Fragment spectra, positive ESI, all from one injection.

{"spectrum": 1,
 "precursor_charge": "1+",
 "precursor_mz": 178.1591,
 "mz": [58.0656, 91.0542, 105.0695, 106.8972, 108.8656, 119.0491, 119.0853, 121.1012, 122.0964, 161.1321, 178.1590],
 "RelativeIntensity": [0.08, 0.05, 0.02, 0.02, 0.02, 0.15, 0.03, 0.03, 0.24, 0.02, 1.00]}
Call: C12H20N+; most likely C12H19N as [M+H]+. No structure assigned. Estimated probability 0.81. Retention time: 171 s.
Peaks: m/z 178.1590 precursor; m/z 161.1321 C12H17+ loss of NH3; m/z 122.0964 C8H12N+ loss of C4H8; m/z 121.1012 C9H13+ loss of C3H7N; m/z 119.0853 C9H11+ loss of C3H9N; m/z 105.0695 C8H9+ loss of C4H11N; m/z 91.0542 C7H7+ loss of C5H13N; m/z 58.0656 C3H8N+

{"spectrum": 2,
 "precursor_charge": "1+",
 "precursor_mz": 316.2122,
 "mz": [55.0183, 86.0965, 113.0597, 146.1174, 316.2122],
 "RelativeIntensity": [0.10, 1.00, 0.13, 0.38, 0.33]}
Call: C16H30NO5+; most likely C16H29NO5 as [M+H]+. No structure assigned. This scan alone may not settle the call. Estimated probability 0.83. Retention time: 183 s.
Chance of each structure for C16H29NO5 [M+H]+: CC(C)CC(NC(=O)CCCCCCCCC(=O)O)C(=O)O (in silico) (0.08); CCC(C)C(NC(=O)CCCCCCCCC(=O)O)C(=O)O (in silico) (0.04); something else (0.88)
Peaks: m/z 316.2122 precursor; m/z 146.1174 C7H16NO2+; m/z 113.0597 C6H9O2+; m/z 86.0965 C5H12N+; m/z 55.0183 C3H3O+

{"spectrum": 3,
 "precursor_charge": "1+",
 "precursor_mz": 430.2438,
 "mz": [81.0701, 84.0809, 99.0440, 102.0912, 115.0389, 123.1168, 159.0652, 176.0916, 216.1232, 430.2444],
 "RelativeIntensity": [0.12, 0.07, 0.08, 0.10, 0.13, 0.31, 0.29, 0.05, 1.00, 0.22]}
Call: Likely COC(=O)CCC(=O)OCCN1C(C)(C)CC(OC(=O)CCC(=O)OC)CC1(C)C (C21H35NO8, [M+H]+). Likely class: Carboxylic acids and derivatives. Estimated probability 0.78. Retention time: 186 s.
Chance of each structure for C21H35NO8 [M+H]+: COC(=O)CCC(=O)OCCN1C(C)(C)CC(OC(=O)CCC(=O)OC)CC1(C)C (0.78); something else (0.22)
Peaks: m/z 430.2444 precursor; m/z 216.1232 C10H18NO4+; m/z 176.0916 C7H14NO4+; m/z 159.0652 C7H11O4+; m/z 123.1168 C9H15+; m/z 115.0389 C5H7O3+; m/z 102.0912 C5H12NO+; m/z 99.0440 C5H7O2+; m/z 84.0809 C5H10N+ tetrahydropyridinium (piperidine type); m/z 81.0701 C6H9+

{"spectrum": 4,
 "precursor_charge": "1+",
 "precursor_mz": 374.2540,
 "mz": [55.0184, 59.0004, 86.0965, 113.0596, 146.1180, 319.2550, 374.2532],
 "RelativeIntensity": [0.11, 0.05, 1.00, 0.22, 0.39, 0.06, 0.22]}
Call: C19H36NO6+; most likely C19H35NO6 as [M+H]+. No structure assigned. This scan alone may not settle the call. Estimated probability 0.85. Retention time: 219 s.
Peaks: m/z 374.2532 precursor; m/z 146.1180 C7H16NO2+; m/z 113.0596 C6H9O2+; m/z 86.0965 C5H12N+; m/z 55.0184 C3H3O+

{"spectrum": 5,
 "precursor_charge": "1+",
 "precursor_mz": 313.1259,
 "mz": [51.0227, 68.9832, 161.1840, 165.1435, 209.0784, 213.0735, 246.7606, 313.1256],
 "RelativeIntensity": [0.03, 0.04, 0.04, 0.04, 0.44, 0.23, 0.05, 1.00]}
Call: Ion formula probably C13H22NaO7+. Estimated probability 0.75. Retention time: 221 s.
Chance of each structure for C13H22O7 [M+Na]+: COC(=O)CC(C)OC(=O)CC(C)OC(=O)CC(C)O (0.39); something else (0.61)
Peaks: m/z 313.1256 precursor; m/z 213.0735 C8H14NaO5+; m/z 209.0784 C9H14NaO4+; m/z 51.0227 C4H3+

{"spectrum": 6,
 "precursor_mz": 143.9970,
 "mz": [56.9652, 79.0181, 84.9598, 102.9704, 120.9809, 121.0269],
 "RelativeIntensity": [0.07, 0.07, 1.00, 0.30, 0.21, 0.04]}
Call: Reads as inorganic or metal-containing ion. Estimated probability 0.80. Retention time: 247 s.

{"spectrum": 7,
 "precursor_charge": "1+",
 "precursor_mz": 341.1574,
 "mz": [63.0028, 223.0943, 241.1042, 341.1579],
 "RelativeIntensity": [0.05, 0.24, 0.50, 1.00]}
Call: Ion formula probably C15H26NaO7+. Estimated probability 0.59. Retention time: 256 s.
Peaks: m/z 341.1579 precursor; m/z 241.1042 C10H18NaO5+; m/z 223.0943 C10H16NaO4+

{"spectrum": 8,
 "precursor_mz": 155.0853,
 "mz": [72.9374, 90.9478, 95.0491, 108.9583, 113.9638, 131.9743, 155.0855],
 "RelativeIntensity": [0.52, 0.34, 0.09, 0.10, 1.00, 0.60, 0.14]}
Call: Ion formula probably C12H11+. Possibly formed in the source. Some main peaks are unassigned, so the spectrum may be mixed. Retention time: 265 s.

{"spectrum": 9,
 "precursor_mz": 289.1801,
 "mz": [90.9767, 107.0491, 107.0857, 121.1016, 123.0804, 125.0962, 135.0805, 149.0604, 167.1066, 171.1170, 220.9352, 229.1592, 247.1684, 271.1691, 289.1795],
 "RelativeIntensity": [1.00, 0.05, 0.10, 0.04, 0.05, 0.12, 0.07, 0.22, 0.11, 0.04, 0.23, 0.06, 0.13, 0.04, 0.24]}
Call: C18H25O3+; most likely C18H24O3 as [M+H]+. No structure assigned. Some main peaks are unassigned, so the spectrum may be mixed. Retention time: 290 s.

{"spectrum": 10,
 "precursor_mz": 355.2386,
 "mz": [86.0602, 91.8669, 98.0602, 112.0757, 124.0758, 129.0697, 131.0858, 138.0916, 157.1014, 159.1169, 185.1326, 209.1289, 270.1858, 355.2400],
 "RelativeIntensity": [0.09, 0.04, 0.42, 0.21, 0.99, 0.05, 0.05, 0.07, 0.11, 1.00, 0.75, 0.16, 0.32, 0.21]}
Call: Ion formula probably C22H31N2O2+. Estimated probability 0.77. Retention time: 293 s.
Peaks: m/z 355.2400 precursor; m/z 270.1858 C18H24NO+ loss of C4H7NO; m/z 209.1289 C11H17N2O2+; m/z 185.1326 C14H17+; m/z 159.1169 C12H15+; m/z 157.1014 C12H13+; m/z 138.0916 C8H12NO+; m/z 131.0858 C10H11+; m/z 129.0697 C10H9+; m/z 124.0758 C7H10NO+; m/z 112.0757 C6H10NO+; m/z 98.0602 C5H8NO+; m/z 86.0602 C4H8NO+

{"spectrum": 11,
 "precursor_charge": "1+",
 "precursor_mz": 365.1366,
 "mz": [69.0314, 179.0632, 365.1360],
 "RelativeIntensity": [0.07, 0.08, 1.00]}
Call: Ion formula probably C20H22NaO5+. This ion alone may not settle the call. Retention time: 294 s.

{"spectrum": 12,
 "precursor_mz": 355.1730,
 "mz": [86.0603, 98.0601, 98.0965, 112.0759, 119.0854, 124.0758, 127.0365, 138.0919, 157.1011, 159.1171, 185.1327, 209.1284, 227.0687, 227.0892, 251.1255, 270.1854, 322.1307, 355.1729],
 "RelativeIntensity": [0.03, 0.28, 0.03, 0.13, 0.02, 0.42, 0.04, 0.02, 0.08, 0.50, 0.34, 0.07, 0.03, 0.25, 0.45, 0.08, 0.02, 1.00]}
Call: C16H28NaO7+; most likely C16H28O7 as [M+Na]+. No structure assigned. This scan alone may not settle the call. Estimated probability 0.72. Retention time: 295 s.
Chance of each structure for C16H28O7 [M+Na]+: COC(=O)C(OC(=O)C(OC(=O)C(O)C(C)C)C(C)C)C(C)C (0.13); something else (0.87)
Peaks: m/z 355.1729 precursor; m/z 251.1255 C12H20NaO4+; m/z 227.0892 C9H16NaO5+; m/z 185.1327 C14H17+; m/z 159.1171 C12H15+; m/z 157.1011 C12H13+; m/z 127.0365 C4H8NaO3+; m/z 119.0854 C9H11+

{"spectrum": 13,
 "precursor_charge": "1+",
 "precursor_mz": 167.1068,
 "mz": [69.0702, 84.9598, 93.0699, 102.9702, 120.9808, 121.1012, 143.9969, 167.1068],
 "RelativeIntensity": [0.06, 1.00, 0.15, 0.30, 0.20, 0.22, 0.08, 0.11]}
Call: Ion formula probably C10H15O2+. Some main peaks are unassigned, so the spectrum may be mixed. Retention time: 317 s.

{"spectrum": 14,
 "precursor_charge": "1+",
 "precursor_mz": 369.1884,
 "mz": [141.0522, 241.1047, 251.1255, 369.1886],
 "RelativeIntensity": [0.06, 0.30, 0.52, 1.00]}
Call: Ion formula probably C17H30NaO7+. Estimated probability 0.58. Retention time: 320 s.
Peaks: m/z 369.1886 precursor; m/z 251.1255 C12H20NaO4+; m/z 241.1047 C10H18NaO5+; m/z 141.0522 C5H10NaO3+

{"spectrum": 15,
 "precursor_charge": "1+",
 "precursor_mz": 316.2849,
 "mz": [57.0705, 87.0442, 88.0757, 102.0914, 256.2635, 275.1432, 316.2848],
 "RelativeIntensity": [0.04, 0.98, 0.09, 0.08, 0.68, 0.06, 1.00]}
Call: [M+H]+ of C18H37NO3; a weak lead is 2-[dodecyl(2-hydroxyethyl)amino]ethyl acetate, CCCCCCCCCCCCN(CCO)CCOC(C)=O or something close to it. Estimated probability 0.51. Retention time: 324 s.
Chance of each structure for C18H37NO3 [M+H]+: 2-[dodecyl(2-hydroxyethyl)amino]ethyl acetate, CCCCCCCCCCCCN(CCO)CCOC(C)=O (0.35); something else (0.65)
Peaks: m/z 316.2848 precursor; m/z 256.2635 C16H34NO+ loss of C2H4O2; m/z 102.0914 C5H12NO+; m/z 88.0757 C4H10NO+; m/z 87.0442 C4H7O2+; m/z 57.0705 C4H9+

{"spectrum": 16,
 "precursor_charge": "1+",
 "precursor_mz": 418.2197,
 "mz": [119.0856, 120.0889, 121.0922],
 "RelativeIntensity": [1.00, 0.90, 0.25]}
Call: Ion formula probably C21H33NNaO6+. This ion alone may not settle the call. Some main peaks are unassigned, so the spectrum may be mixed. Retention time: 334 s.

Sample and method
Source given for the study: environmental samples
Mass spectrometer: Q Exactive
Sample: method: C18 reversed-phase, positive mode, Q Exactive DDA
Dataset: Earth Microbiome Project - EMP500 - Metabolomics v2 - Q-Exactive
